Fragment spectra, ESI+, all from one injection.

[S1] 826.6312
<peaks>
86.0962 43 [C5H12N+];
184.0732 999;
185.0765 49;
826.6304 508 [C47H89NO8P+ precursor]
</peaks>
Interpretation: Ion formula probably C47H89NO8P+. Confidence 0.87. tR 541 s.

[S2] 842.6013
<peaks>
71.0865 287;
79.0535 222 [C6H7+];
85.1004 284 [C6H13+];
87.0442 73 [C4H7O2+];
113.0940 231;
121.1030 184;
146.9807 999 [C2H5NaO4P+];
184.0764 357;
250.1102 234;
279.2278 84 [C16H32NaO2+];
293.1355 140;
333.2173 253;
339.2892 260 [C21H39O3+];
549.3900 133;
574.3821 81 [C28H58NNaO7P+];
615.3791 388 [C34H57NaO6P+];
638.5703 71;
659.5334 50;
660.5385 144;
663.5386 94;
665.1817 67;
670.5070 97;
709.4889 71;
765.5255 115;
783.5540 105 [C45H79NNaO6P+•];
784.5351 72;
796.6705 159;
827.5285 199
</peaks>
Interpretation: C48H86NNaO7P+; most likely C48H86NO7P as [M+Na]+. No structure assigned. Class: Glycerophospholipids. This ion alone may not settle the call. Confidence 0.85. tR 668 s.

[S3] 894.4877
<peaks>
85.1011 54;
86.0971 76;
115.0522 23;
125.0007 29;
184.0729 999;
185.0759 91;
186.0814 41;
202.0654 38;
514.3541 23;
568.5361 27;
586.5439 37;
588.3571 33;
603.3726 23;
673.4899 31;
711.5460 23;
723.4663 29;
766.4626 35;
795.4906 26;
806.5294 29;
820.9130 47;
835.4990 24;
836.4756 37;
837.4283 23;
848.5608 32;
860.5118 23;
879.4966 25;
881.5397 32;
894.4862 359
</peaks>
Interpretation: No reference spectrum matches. No formula scored well. Low-mass fragments fit 86.0971 C5H12N+, 85.1011 C6H13+. tR 432 s.

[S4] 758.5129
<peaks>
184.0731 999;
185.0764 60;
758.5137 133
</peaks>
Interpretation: Likely the lipid PC 36:7 (C44H74NO8P, [M+H-H2O]+). Confidence 0.81. tR 481 s.

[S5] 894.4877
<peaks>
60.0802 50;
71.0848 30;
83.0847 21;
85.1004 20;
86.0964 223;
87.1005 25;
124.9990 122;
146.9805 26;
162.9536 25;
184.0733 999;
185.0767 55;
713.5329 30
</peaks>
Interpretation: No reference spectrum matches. No formula scored well. Low-mass fragments fit 86.0964 C5H12N+, 60.0802 C3H10N+. tR 452 s.

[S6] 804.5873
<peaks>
55.0539 21;
56.0482 22;
57.0330 48 [C3H5O+];
57.0701 97 [C4H9+];
58.0660 21;
60.0809 120 [C3H10N+];
71.0726 75;
71.0843 39;
81.0693 40 [C6H9+];
86.0961 343 [C5H12N+];
104.1054 30;
123.1164 21;
125.0002 151 [C2H6O4P+];
146.9811 143;
166.0641 34;
168.0785 78 [C5H15NO3P+];
184.0730 999;
185.0777 50
</peaks>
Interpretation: Ion formula probably C47H83NO7P+. tR 571 s.

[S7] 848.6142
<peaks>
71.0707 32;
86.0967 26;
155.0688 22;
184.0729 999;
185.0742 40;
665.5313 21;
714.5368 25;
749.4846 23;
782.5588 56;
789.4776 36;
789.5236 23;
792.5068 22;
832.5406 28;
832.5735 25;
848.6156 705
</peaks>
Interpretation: Ion formula probably C49H87NO8P+. Confidence 0.74. tR 502 s.

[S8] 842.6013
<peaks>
71.0851 25;
85.1009 24;
86.0970 149 [C5H12N+];
146.9821 119 [C2H5NaO4P+];
184.0733 999;
185.0766 55;
637.5568 30;
659.5364 38;
660.5299 29;
661.5156 70;
663.4939 22;
783.5307 52 [C45H77NaO7P+ (loss of C3H9N)];
784.5302 42
</peaks>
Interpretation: Ion formula probably C48H86NNaO7P+. Confidence 0.51. tR 471 s.

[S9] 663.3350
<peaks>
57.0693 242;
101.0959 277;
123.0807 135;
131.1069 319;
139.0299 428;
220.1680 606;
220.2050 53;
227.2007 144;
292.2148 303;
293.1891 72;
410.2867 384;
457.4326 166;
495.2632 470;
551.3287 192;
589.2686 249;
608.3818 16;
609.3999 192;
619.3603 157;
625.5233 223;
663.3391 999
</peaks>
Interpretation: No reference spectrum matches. No formula scored well. Low-mass fragments fit 131.1069 C7H15O2+, 123.0807 C8H11O+, 57.0693 C4H9+. tR 679 s.

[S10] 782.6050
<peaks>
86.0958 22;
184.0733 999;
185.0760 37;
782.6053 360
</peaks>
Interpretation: Ion formula probably C45H85NO7P+. Confidence 0.85. tR 514 s.

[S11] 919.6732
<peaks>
56.0495 48 [C3H6N+];
60.0803 109 [C3H10N+];
65.0194 48;
69.0693 81 [C5H9+];
71.0731 58;
72.0818 66;
86.0957 422 [C5H12N+];
87.1007 51;
104.1070 338 [C5H14NO+];
109.0272 145;
124.9987 125 [C4HN2O3+];
127.0387 104 [C6H7O3+];
146.9810 136;
166.0629 46 [C5H13NO3P+];
184.0729 999;
185.0733 56;
196.0738 67 [C6H15NO4P+];
226.0827 61 [C7H17NO5P+];
264.2668 70;
310.1057 70;
328.1135 231;
329.1149 64;
371.1793 48;
453.9490 46;
545.9504 47;
619.3865 48;
677.9787 75;
693.4671 53 [C36H70O10P+]
</peaks>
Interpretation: Ion formula probably C49H96N2O11P+. This ion alone may not settle the call. Confidence 0.65. tR 419 s.

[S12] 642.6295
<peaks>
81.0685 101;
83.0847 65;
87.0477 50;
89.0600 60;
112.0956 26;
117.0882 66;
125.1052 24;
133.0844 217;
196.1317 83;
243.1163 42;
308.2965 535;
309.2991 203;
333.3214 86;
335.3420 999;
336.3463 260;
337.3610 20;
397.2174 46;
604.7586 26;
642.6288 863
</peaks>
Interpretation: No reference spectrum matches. No formula scored well. Low-mass fragments fit 89.0600 C4H9O2+, 83.0847 C6H11+. tR 509 s.

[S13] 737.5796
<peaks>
57.0326 41 [C3H5O+];
57.0696 26;
60.0810 75 [C3H10N+];
71.0726 37;
71.0837 21;
85.0278 43 [C4H5O2+];
86.0960 497 [C5H12N+];
87.1004 81;
98.9829 43;
104.1075 97 [C5H14NO+];
117.0888 22;
125.0002 180 [C2H6O4P+];
135.1139 27;
143.0842 27;
166.0602 30;
184.0728 999;
185.0764 95;
432.2667 22
</peaks>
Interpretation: Likely the lipid PC 31:0 (C39H78NO8P, [M+NH4]+). Confidence 0.73. tR 550 s.

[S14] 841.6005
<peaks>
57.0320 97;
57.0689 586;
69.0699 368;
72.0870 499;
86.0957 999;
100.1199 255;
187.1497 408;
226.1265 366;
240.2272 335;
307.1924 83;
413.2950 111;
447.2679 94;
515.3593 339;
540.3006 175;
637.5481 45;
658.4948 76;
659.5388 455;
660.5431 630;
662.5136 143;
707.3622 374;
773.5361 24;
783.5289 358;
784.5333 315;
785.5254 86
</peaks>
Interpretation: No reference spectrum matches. No formula scored well. Low-mass fragments fit 86.0957 C5H12N+, 69.0699 C5H9+, 57.0689 C4H9+. tR 660 s.

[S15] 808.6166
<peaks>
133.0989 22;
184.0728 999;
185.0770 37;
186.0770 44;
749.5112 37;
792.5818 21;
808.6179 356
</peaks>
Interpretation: Ion formula probably C45H88NNaO7P+. This ion alone may not settle the call. Confidence 0.71. tR 591 s.

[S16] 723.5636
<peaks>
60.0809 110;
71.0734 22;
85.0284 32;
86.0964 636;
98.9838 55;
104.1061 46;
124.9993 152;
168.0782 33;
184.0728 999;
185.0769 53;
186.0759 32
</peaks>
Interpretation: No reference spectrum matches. Formula candidates: C38H80N2O8P+ 0.39. Low-mass fragments fit 86.0964 C5H12N+, 60.0809 C3H10N+. tR 478 s.

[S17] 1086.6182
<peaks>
252.1447 12;
286.1573 30 [C21H20N+];
329.2080 11;
357.1985 13 [C12H29N4O8+];
371.1142 36;
471.2614 21;
472.2679 13;
473.2777 23;
500.3000 16;
588.4421 18;
643.3566 15;
680.6324 9;
746.4080 29;
856.4977 44;
871.5301 12;
880.4880 11;
910.5092 19;
997.5552 13 [C49H81N4O17+ (loss of C2H7N3O)];
998.5660 13 [C47H80N7O16+ (loss of C4H8O2)];
1023.5812 20 [C50H83N6O16+ (loss of CH5NO2)];
1041.5955 37 [C50H85N6O17+ (loss of CH3NO)];
1042.5946 13 [C49H84N7O17+ (loss of C2H4O)];
1043.7174 12;
1051.5665 11;
1069.5896 41 [C51H85N6O18+ (loss of NH3)];
1070.5864 26 [C50H84N7O18+ (loss of CH4)];
1070.6277 35;
1086.6177 999 [C51H88N7O18+ precursor]
</peaks>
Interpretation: Tentatively CCC1NC(=O)C(C)OC(=O)C(C(C)C)NC(=O)C(C(C)C)OC(=O)C(C(C)C)NC(=O)C(C)OC(=O)C(C(C)C)NC(=O)C(C(C)C)OC(=O)C(C(C)C)NC(=O)C(C)OC(=O)C(C)NC(=O)C(C(C)C)OC1=O or a related isomer (C51H84N6O18, [M+NH4]+). Class: Peptidomimetics. A better scan would help confirm this. Confidence 0.50. tR 500 s.

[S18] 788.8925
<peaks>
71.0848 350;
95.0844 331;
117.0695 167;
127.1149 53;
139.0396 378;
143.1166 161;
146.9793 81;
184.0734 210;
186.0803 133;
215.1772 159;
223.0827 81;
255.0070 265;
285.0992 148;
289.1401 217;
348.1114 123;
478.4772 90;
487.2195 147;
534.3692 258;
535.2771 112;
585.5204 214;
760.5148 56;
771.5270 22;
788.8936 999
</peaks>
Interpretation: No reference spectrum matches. No formula scored well. Low-mass fragments fit 139.0396 C7H7O3+, 117.0695 C9H9+, 71.0848 C5H11+. tR 659 s.

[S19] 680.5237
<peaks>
57.0694 41 [C4H9+];
60.0811 25;
86.0963 136 [C5H12N+];
89.0604 118;
93.0687 34;
104.1053 73;
124.9995 40;
146.9811 51;
159.0816 22;
174.1358 28;
182.0427 30;
184.0732 999;
185.0754 58;
186.0762 30;
266.1283 24;
337.2722 37;
367.1991 24;
427.2574 21;
499.3795 25;
501.3904 21;
623.3629 38
</peaks>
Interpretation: Ion formula probably C36H75NO8P+. Confidence 0.69. tR 400 s.

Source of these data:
Organism: Tunicata
MS platform: 6545 Q-TOF LC/MS
Preparation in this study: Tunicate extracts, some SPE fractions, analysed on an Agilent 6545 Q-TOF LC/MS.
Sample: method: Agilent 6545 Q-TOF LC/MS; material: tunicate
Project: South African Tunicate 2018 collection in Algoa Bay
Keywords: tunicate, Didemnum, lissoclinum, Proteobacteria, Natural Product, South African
